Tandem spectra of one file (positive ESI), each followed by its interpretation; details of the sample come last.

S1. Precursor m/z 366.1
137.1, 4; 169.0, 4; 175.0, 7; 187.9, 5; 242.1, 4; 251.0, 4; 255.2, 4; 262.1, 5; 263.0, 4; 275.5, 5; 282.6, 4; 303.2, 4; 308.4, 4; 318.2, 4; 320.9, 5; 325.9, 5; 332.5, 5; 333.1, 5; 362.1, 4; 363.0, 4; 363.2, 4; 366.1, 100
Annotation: Tentative composition C17H21BrNO3+. This ion alone may not settle the call. Elutes at 3.0 min.

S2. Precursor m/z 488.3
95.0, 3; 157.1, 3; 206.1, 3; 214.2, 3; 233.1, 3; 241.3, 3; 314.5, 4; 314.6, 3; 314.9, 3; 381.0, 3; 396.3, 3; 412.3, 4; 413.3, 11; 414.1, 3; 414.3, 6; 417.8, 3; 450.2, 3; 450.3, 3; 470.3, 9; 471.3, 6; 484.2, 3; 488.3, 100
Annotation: Tentative composition C26H43NNaO6+. A better scan would help confirm this. Elutes at 3.2 min.

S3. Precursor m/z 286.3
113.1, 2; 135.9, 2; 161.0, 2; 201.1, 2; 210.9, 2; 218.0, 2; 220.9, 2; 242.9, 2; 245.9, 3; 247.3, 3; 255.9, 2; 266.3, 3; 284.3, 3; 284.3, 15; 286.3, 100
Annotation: Tentative composition C18H40NO+. A better scan would help confirm this. Elutes at 7.5 min.

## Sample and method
Species: Cyanobacteria
Acquired on: maXis
Study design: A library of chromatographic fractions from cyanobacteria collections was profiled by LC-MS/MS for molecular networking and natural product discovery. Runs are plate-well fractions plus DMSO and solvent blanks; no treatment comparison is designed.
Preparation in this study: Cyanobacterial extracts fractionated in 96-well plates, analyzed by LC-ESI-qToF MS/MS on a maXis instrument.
Sample metadata: method: LC-ESI-qToF MS/MS, maXis
Study: Cyanobacteria
MassIVE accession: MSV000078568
